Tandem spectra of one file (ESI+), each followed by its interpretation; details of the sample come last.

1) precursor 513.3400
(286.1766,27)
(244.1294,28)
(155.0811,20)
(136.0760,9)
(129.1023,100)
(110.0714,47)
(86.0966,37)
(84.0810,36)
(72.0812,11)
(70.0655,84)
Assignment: Fragments with one fitting formula: 136.0760 C8H10NO+, 110.0714 C5H8N3+, 86.0966 C5H12N+, 84.0810 C5H10N+, 72.0812 C4H10N+, 70.0655 C4H8N+. Possible markers: 110.0714 (histidine immonium), 86.0966 (leucine or isoleucine immonium), 84.0810 (lysine or pipecolate immonium). Candidate ion formulas, none certain: C24H45N6O6+, score 0.12. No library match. Eluted at 1.2 min.

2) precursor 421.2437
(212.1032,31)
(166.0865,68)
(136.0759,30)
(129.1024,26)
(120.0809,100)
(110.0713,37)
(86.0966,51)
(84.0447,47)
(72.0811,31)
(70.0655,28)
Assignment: Fragments with one fitting formula: 136.0759 C8H10NO+, 120.0809 C8H10N+, 110.0713 C5H8N3+, 86.0966 C5H12N+, 84.0447 C4H6NO+, 72.0811 C4H10N+, 70.0655 C4H8N+. Possible markers: 136.0759 (tyrosine immonium), 120.0809 (phenylalanine immonium), 110.0713 (histidine immonium). No formula scored well. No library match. Eluted at 1.2 min.

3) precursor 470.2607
(312.1918,11) C15H26N3O4+
(244.1297,46) C10H18N3O4+
(215.1393,10) C10H19N2O3+
(147.0767,14) C5H11N2O3+
(129.1023,21)
(110.0712,49) C5H8N3+
(86.0966,38) C5H12N+
(84.0809,23) C5H10N+
(72.0811,22) C4H10N+
(70.0655,100) C4H8N+
Assignment: C21H36N5O7+; most likely C21H35N5O7 as [M+H]+. No structure assigned. Eluted at 1.7 min.

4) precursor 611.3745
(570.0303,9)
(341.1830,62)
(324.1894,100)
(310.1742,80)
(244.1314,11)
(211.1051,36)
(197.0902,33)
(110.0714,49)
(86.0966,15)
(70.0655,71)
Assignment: Fragments with one fitting formula: 110.0714 C5H8N3+, 86.0966 C5H12N+, 70.0655 C4H8N+. Possible markers: 110.0714 (histidine immonium), 70.0655 (proline immonium). No formula scored well. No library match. Eluted at 1.9 min.

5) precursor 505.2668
(263.1392,11) C14H19N2O3+
(229.1552,37) C11H21N2O3+
(199.1804,10) C11H23N2O+
(129.1024,19)
(120.0809,20) C8H10N+
(110.0714,22) C5H8N3+
(86.0966,100) C5H12N+
(84.0810,14) C5H10N+
(72.0812,22) C4H10N+
(70.0655,84) C4H8N+
Assignment: C25H37N4O7+; most likely C25H36N4O7 as [M+H]+. No structure assigned. Eluted at 2.9 min.

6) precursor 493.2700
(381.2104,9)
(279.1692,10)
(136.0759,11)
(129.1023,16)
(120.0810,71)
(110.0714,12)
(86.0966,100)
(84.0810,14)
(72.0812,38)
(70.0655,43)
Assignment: Fragments with one fitting formula: 136.0759 C8H10NO+, 120.0810 C8H10N+, 110.0714 C5H8N3+, 86.0966 C5H12N+, 84.0810 C5H10N+, 72.0812 C4H10N+, 70.0655 C4H8N+. Possible markers: 120.0810 (phenylalanine immonium), 86.0966 (leucine or isoleucine immonium), 70.0655 (proline immonium). No formula scored well. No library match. Eluted at 3.2 min.

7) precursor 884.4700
(343.1977,41)
(246.1450,15) C10H20N3O4+
(213.0881,12)
(212.1029,19) C9H14N3O3+
(185.1282,27) C9H17N2O2+
(181.0973,14) C9H13N2O2+
(157.1337,44) C8H17N2O+
(86.0966,67) C5H12N+
(72.0811,20) C4H10N+
(70.0655,100) C4H8N+
Assignment: C39H66N9O14+; most likely C39H65N9O14 as [M+H]+. No structure assigned. Eluted at 3.3 min.

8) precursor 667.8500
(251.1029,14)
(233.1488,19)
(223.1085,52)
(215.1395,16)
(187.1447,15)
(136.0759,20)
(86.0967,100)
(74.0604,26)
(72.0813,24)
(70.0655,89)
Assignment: Fragments with one fitting formula: 136.0759 C8H10NO+, 86.0967 C5H12N+, 74.0604 C3H8NO+, 72.0813 C4H10N+, 70.0655 C4H8N+. Possible markers: 136.0759 (tyrosine immonium), 86.0967 (leucine or isoleucine immonium), 70.0655 (proline immonium). No formula scored well. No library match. Eluted at 3.7 min.

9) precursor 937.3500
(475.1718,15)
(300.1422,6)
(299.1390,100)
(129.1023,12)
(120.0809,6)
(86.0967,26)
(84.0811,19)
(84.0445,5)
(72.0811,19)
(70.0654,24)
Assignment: Fragments with one fitting formula: 120.0809 C8H10N+, 86.0967 C5H12N+, 84.0811 C5H10N+, 84.0445 C4H6NO+, 72.0811 C4H10N+, 70.0654 C4H8N+. Possible markers: 86.0967 (leucine or isoleucine immonium), 84.0811 (lysine or pipecolate immonium), 70.0654 (proline immonium). No formula scored well. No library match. Eluted at 4.5 min.

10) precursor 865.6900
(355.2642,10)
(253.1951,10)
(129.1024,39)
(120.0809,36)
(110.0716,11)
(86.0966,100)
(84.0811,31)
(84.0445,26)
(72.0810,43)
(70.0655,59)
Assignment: Fragments with one fitting formula: 120.0809 C8H10N+, 110.0716 C5H8N3+, 86.0966 C5H12N+, 84.0811 C5H10N+, 84.0445 C4H6NO+, 72.0810 C4H10N+, 70.0655 C4H8N+. Possible markers: 120.0809 (phenylalanine immonium), 86.0966 (leucine or isoleucine immonium), 84.0811 (lysine or pipecolate immonium). No formula scored well. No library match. Eluted at 5.0 min.

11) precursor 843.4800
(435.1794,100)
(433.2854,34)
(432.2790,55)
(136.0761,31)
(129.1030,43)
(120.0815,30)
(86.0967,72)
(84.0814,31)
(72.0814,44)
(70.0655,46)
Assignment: Fragments with one fitting formula: 136.0761 C8H10NO+, 120.0815 C8H10N+, 86.0967 C5H12N+, 84.0814 C5H10N+, 72.0814 C4H10N+, 70.0655 C4H8N+. Possible markers: 136.0761 (tyrosine immonium), 120.0815 (phenylalanine immonium), 86.0967 (leucine or isoleucine immonium). No formula scored well. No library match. Eluted at 5.2 min.

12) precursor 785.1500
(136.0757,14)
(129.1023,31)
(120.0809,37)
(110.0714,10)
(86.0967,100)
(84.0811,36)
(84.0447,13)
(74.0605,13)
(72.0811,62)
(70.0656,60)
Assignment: Fragments with one fitting formula: 136.0757 C8H10NO+, 120.0809 C8H10N+, 110.0714 C5H8N3+, 86.0967 C5H12N+, 84.0811 C5H10N+, 84.0447 C4H6NO+, 74.0605 C3H8NO+, 72.0811 C4H10N+, 70.0656 C4H8N+. Possible markers: 120.0809 (phenylalanine immonium), 86.0967 (leucine or isoleucine immonium), 84.0811 (lysine or pipecolate immonium). No formula scored well. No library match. Eluted at 5.3 min.

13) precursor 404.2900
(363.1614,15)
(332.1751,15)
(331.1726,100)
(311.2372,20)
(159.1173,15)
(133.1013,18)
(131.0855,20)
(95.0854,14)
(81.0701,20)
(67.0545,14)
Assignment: Fragments with one fitting formula: 159.1173 C12H15+, 133.1013 C10H13+, 131.0855 C10H11+, 95.0854 C7H11+, 81.0701 C6H9+, 67.0545 C5H7+. No formula scored well. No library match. Eluted at 7.3 min.

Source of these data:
Organism or sample type: Mus musculus
Mass spectrometer: Q Exactive
Sample metadata: method: reverse phase C18, positive ESI, Q Exactive; extract: methanol-water (1:1); material: jejunum
Study: ABX 3D Mouse Plates 1-16
